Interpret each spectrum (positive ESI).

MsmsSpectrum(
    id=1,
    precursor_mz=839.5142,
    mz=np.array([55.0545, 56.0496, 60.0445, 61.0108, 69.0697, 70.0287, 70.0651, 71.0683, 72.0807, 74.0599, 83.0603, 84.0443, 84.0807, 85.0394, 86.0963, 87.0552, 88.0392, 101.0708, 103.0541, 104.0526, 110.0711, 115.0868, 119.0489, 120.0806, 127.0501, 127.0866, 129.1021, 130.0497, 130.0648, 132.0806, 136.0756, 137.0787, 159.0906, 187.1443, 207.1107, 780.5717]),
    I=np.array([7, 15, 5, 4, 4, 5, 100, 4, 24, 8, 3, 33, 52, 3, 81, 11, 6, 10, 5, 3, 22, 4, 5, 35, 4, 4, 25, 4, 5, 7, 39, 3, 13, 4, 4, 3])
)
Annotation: By mass alone: 132.0806 C9H10N+, 130.0648 C9H8N+, 110.0711 C5H8N3+, 101.0708 C4H9N2O+, 88.0392 C3H6NO2+, 87.0552 C3H7N2O+, 86.0963 C5H12N+, 84.0807 C5H10N+, 84.0443 C4H6NO+, 74.0599 C3H8NO+, 72.0807 C4H10N+, 70.0651 C4H8N+, 56.0496 C3H6N+, 55.0545 C4H7+. Possible markers: 110.0711 (histidine immonium), 86.0963 (leucine or isoleucine immonium), 84.0807 (lysine or pipecolate immonium). Formula: undetermined. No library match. Retention 371 s.

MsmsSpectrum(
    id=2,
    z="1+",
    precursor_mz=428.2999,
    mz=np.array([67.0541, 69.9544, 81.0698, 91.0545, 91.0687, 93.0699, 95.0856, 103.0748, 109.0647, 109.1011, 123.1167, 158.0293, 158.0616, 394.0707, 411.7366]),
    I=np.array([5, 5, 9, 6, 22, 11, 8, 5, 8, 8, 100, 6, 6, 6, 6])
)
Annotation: C23H42NO6+; most likely C23H38O6 as [M+NH4]+. No structure assigned. Confidence 0.79. Retention 372 s.
Annotated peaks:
  67.0541: C5H7+
  81.0698: C6H9+
  91.0545: C7H7+
  93.0699: C7H9+
  95.0856: C7H11+
  103.0748: C5H11O2+
  109.0647: C7H9O+
  109.1011: C8H13+
  123.1167: C9H15+

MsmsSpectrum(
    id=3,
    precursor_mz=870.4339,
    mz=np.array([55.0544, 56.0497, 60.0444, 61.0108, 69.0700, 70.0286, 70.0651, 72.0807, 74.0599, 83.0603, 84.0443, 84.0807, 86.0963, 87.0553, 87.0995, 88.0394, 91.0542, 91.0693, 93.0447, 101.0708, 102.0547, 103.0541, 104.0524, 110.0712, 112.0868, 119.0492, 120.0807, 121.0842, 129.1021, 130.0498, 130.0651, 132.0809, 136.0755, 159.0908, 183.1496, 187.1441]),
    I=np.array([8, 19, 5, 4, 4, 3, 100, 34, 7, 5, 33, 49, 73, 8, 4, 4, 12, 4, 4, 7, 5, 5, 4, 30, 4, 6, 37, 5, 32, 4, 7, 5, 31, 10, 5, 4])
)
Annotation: By mass alone: 159.0908 C10H11N2+, 132.0809 C9H10N+, 130.0651 C9H8N+, 110.0712 C5H8N3+, 103.0541 C8H7+, 101.0708 C4H9N2O+, 91.0542 C7H7+, 87.0553 C3H7N2O+, 86.0963 C5H12N+, 84.0807 C5H10N+, 84.0443 C4H6NO+, 74.0599 C3H8NO+, 72.0807 C4H10N+, 70.0651 C4H8N+, 56.0497 C3H6N+, 55.0544 C4H7+. Possible markers: 110.0712 (histidine immonium), 86.0963 (leucine or isoleucine immonium), 84.0807 (lysine or pipecolate immonium). Formula: undetermined. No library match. Retention 373 s.

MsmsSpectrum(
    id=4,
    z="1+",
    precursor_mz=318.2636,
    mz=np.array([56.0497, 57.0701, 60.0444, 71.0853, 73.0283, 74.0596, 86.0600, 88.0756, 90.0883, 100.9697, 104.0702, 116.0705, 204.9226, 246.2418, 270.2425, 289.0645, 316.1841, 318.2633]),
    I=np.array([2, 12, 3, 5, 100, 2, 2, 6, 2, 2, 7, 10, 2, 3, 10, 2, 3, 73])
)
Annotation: Ion formula probably C17H36NO4+. Confidence 0.88. Retention 370 s.
Annotated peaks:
  57.0701: C4H9+
  71.0853: C5H11+
  73.0283: C3H5O2+
  88.0756: C4H10NO+
  104.0702: C4H10NO2+
  116.0705: C5H10NO2+
  270.2425: C16H32NO2+
  318.2633: C17H36NO4+ (precursor)

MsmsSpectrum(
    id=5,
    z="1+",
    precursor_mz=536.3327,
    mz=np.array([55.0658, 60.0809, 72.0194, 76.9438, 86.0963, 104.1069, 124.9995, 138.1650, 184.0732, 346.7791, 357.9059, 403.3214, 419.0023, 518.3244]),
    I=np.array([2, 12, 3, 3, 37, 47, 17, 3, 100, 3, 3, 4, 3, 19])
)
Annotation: Tentatively the lipid LPC 18:2;O (C26H50NO8P, [M+H]+). Confidence 0.94. Retention 372 s.
Annotated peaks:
  60.0809: C3H10N+
  86.0963: C5H12N+
  104.1069: C5H14NO+
  124.9995: C2H6O4P+
  184.0732: C5H15NO4P+
  518.3244: C26H49NO7P+

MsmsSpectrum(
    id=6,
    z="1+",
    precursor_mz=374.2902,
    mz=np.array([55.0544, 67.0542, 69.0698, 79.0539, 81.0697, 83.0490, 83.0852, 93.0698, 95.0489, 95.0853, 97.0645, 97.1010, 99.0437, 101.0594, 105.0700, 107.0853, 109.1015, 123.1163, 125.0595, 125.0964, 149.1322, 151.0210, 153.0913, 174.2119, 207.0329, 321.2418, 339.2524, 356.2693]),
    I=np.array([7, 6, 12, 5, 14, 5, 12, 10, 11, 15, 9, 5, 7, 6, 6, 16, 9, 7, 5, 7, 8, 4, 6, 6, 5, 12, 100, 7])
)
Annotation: Ion formula probably C20H40NO5+. Confidence 0.84. Retention 370 s.
Annotated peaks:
  55.0544: C4H7+
  67.0542: C5H7+
  69.0698: C5H9+
  79.0539: C6H7+
  81.0697: C6H9+
  83.0490: C5H7O+
  83.0852: C6H11+
  93.0698: C7H9+
  95.0489: C6H7O+
  95.0853: C7H11+
  97.0645: C6H9O+
  97.1010: C7H13+
  99.0437: C5H7O2+
  101.0594: C5H9O2+
  105.0700: C8H9+
  107.0853: C8H11+
  109.1015: C8H13+
  123.1163: C9H15+
  125.0595: C7H9O2+
  125.0964: C8H13O+
  149.1322: C11H17+
  153.0913: C9H13O2+
  321.2418: C20H33O3+
  339.2524: C20H35O4+

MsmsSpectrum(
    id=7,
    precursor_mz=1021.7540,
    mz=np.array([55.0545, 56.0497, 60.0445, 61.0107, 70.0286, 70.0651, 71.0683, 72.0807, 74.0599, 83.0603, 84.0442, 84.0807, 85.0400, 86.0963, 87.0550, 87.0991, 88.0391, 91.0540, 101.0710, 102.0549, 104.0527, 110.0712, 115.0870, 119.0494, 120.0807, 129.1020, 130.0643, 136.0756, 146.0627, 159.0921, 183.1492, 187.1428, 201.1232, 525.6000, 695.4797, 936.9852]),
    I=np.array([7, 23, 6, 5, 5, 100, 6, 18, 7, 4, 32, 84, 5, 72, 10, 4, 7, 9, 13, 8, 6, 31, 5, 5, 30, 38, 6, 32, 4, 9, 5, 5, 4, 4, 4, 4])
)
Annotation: By mass alone: 159.0921 C10H11N2+, 115.0870 C5H11N2O+, 110.0712 C5H8N3+, 102.0549 C4H8NO2+, 101.0710 C4H9N2O+, 91.0540 C7H7+, 88.0391 C3H6NO2+, 87.0550 C3H7N2O+, 86.0963 C5H12N+, 84.0807 C5H10N+, 84.0442 C4H6NO+, 74.0599 C3H8NO+, 72.0807 C4H10N+, 70.0651 C4H8N+, 70.0286 C3H4NO+, 60.0445 C2H6NO+, 56.0497 C3H6N+, 55.0545 C4H7+. Possible markers: 110.0712 (histidine immonium), 86.0963 (leucine or isoleucine immonium), 84.0807 (lysine or pipecolate immonium). Formula: undetermined. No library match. Retention 372 s.

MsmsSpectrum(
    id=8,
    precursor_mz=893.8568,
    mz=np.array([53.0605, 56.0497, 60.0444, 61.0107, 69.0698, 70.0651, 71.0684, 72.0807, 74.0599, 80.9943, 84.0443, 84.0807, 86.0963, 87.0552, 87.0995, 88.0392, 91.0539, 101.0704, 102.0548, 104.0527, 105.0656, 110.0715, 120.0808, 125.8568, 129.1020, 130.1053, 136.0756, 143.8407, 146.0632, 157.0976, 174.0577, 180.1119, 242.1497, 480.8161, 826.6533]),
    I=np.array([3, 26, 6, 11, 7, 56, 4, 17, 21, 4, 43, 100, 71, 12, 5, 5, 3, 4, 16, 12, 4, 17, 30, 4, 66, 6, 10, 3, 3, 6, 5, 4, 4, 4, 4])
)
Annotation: By mass alone: 102.0548 C4H8NO2+, 87.0552 C3H7N2O+, 86.0963 C5H12N+, 84.0807 C5H10N+, 84.0443 C4H6NO+, 74.0599 C3H8NO+, 72.0807 C4H10N+, 70.0651 C4H8N+, 69.0698 C5H9+, 60.0444 C2H6NO+, 56.0497 C3H6N+. Possible markers: 86.0963 (leucine or isoleucine immonium), 84.0807 (lysine or pipecolate immonium), 84.0443 (glutamate or glutamine fragment). Formula: undetermined. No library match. Retention 373 s.

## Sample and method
Source: Mus musculus
Mass spectrometer: Q Exactive
Preparation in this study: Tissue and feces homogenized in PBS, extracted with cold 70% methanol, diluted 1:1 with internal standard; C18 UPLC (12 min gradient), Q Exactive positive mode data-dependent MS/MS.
Genotype: wild type
Material: liver
Extract: 70% methanol
Project: BAAT knockout mouse metabolome
MassIVE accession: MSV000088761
